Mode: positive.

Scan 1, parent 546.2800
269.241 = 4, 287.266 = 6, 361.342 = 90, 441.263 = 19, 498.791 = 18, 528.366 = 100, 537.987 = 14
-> Ion formula C26H45NO9P+; adduct and structure open. A better scan would help confirm this. Some main peaks are unassigned, so the spectrum may be mixed. tR 11.9 min.

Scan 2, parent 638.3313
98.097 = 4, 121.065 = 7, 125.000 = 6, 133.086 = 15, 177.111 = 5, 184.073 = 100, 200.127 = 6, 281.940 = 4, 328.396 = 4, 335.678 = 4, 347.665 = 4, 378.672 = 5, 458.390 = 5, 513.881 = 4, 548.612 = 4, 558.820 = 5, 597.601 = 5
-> Ranked ion formulas (unconfirmed): C29H53NO12P+ 0.21. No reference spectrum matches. tR 12.1 min.

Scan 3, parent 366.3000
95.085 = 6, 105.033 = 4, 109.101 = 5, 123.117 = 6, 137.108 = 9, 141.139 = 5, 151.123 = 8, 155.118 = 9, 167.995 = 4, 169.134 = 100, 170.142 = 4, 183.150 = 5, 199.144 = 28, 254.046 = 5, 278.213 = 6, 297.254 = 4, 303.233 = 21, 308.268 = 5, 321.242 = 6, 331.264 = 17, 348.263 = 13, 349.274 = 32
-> Ion formula probably C22H40NO3+. tR 12.1 min.

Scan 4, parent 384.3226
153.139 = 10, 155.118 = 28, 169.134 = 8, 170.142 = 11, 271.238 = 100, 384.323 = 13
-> Ranked ion formulas (unconfirmed): C21H42N3O3+ 0.79. If right, neutral C21H41N3O3, [M+H]+. Assuming C21H42N3O3+: main product ions: 271.238 C15H31N2O2+, 169.134 C9H17N2O+, 155.118 C8H15N2O+, 153.139 C9H17N2+. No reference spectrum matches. tR 12.1 min.

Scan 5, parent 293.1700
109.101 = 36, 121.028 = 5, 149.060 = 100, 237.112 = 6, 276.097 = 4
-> By mass alone: 109.101 C8H13+. Ranked ion formulas (unconfirmed): C12H25N2O6+ 0.34. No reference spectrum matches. tR 12.2 min.

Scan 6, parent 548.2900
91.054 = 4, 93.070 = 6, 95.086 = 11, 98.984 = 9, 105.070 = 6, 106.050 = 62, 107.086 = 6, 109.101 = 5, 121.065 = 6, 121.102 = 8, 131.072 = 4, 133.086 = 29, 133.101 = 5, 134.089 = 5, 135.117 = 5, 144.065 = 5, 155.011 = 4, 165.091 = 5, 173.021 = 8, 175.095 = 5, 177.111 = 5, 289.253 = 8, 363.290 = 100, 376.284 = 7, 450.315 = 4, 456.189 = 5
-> By mass alone: 133.101 C10H13+, 121.102 C9H13+, 109.101 C8H13+, 107.086 C8H11+, 106.050 C3H8NO3+, 105.070 C8H9+, 95.086 C7H11+, 93.070 C7H9+. No confident formula. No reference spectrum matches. tR 12.2 min.

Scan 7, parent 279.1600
95.086 = 26 (C7H11+ (loss of C9H12O4)), 109.101 = 15 (C8H13+ (loss of C8H10O4)), 121.101 = 5 (C9H13+ (loss of C7H10O4)), 123.117 = 14 (C9H15+ (loss of C7H8O4)), 135.117 = 4 (C10H15+ (loss of C6H8O4)), 137.133 = 12 (C10H17+ (loss of C6H6O4)), 147.117 = 4 (C11H15+ (loss of C5H8O4)), 149.024 = 100 (C8H5O3+ (loss of C8H18O)), 151.148 = 6 (C11H19+ (loss of C5H4O4)), 173.133 = 7 (C13H17+ (loss of C3H6O4)), 191.143 = 4 (C13H19O+ (loss of C3H4O3)), 195.138 = 5 (C12H19O2+ (loss of C4H4O2)), 195.161 = 6, 209.154 = 5 (C13H21O2+ (loss of C3H2O2)), 223.192 = 21, 261.221 = 8
-> C16H23O4+; most likely C16H22O4 as [M+H]+. No structure assigned. A better scan would help confirm this. tR 12.3 min.
Possible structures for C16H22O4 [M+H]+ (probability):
Dibutyl phthalate, CCCCOC(=O)c1ccccc1C(=O)OCCCC: 0.22
Diisobutyl phthalate, CC(C)COC(=O)c1ccccc1C(=O)OCC(C)C: 0.12
Octyl hydrogen phthalate, CCCCCCCCOC(=O)c1ccccc1C(=O)O: 0.07
MEHP, CCCCC(CC)COC(=O)c1ccccc1C(=O)O: 0.06
other: 0.53

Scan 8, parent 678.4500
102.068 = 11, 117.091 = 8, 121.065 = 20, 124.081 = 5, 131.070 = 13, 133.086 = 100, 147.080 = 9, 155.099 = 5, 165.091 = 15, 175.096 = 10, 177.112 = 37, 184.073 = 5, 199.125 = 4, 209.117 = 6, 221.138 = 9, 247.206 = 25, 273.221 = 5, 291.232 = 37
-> Ranked ion formulas (unconfirmed): C38H65NO7P+ 0.19. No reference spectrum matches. tR 12.4 min.

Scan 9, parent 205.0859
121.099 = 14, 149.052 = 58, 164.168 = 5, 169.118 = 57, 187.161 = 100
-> Ion formula probably C12H13O3+. A better scan would help confirm this. Some main peaks are unassigned, so the spectrum may be mixed. tR 12.8 min.

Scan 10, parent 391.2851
95.086 = 9 (C7H11+), 109.102 = 9 (C8H13+), 121.101 = 5 (C9H13+), 123.081 = 7 (C8H11O+), 123.117 = 6 (C9H15+), 125.000 = 18, 137.096 = 4 (C9H13O+), 149.023 = 100 (C8H5O3+), 149.060 = 12 (C9H9O2+), 163.016 = 28, 167.034 = 9 (C8H7O4+), 170.142 = 6, 181.026 = 7, 185.114 = 5, 289.179 = 7 (C18H25O3+ (loss of C6H14O)), 306.181 = 9, 307.185 = 17, 356.295 = 16, 373.304 = 6, 374.304 = 11
-> C24H39O4+; most likely C24H38O4 as [M+H]+. No structure assigned. tR 12.9 min.

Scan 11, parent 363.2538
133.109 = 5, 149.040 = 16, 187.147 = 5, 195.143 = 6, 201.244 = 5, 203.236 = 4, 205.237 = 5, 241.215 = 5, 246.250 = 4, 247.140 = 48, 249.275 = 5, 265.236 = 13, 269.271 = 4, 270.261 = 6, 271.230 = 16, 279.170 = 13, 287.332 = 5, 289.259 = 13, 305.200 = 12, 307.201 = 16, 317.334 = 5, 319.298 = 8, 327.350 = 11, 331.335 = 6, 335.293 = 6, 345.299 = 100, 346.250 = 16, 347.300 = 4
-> Ion formula probably C22H35O4+. A better scan would help confirm this. Some main peaks are unassigned, so the spectrum may be mixed. tR 13.0 min.

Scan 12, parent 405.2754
149.060 = 7 (C9H9O2+), 153.139 = 7 (C9H17N2+), 155.118 = 19 (C8H15N2O+), 165.091 = 6 (C10H13O2+), 169.134 = 27 (C9H17N2O+), 170.141 = 11, 187.144 = 13 (C9H19N2O2+), 219.138 = 100 (C14H19O2+ (loss of C9H18N2O2)), 292.191 = 27 (C17H26NO3+ (loss of C6H11NO)), 405.275 = 6 (C23H37N2O4+ (precursor))
-> Ion formula probably C23H37N2O4+. tR 13.1 min.

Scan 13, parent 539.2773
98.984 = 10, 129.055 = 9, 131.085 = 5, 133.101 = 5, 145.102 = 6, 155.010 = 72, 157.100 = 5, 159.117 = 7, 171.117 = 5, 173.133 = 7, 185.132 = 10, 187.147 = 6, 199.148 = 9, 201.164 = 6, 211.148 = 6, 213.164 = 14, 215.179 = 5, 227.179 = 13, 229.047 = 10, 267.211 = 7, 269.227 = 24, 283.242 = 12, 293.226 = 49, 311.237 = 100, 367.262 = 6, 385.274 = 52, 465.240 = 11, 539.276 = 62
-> By mass alone: 173.133 C13H17+, 171.117 C13H15+, 159.117 C12H15+, 145.102 C11H13+. Ranked ion formulas (unconfirmed): C28H44O8P+ 0.10. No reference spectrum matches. tR 13.2 min.

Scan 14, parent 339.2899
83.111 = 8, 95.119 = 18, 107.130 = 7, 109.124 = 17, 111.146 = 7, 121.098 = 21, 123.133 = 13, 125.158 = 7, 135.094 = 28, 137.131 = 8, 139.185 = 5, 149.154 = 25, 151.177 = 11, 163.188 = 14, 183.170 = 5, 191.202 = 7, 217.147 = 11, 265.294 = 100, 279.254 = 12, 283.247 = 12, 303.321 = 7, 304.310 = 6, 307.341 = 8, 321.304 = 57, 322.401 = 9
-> Ion formula C21H39O3+; adduct and structure open. A better scan would help confirm this. Some main peaks are unassigned, so the spectrum may be mixed. tR 13.5 min.

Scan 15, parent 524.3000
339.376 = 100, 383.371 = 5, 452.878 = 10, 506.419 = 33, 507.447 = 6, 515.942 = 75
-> Ion formula C24H47NO9P+; adduct and structure open. A better scan would help confirm this. Some main peaks are unassigned, so the spectrum may be mixed. tR 13.6 min.

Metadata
Source: Mus musculus; MERS coronavirus
Mass spectrometer: LTQ Orbitrap Velos
Material: lung
Treatment: icMERS-CoV MA1 infection, 5x10^4 pfu
Time: day 2
Method: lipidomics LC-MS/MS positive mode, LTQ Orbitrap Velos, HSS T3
Dose: 5x10^4 pfu
Strain: C57BL/6J-hDPP4
Dataset: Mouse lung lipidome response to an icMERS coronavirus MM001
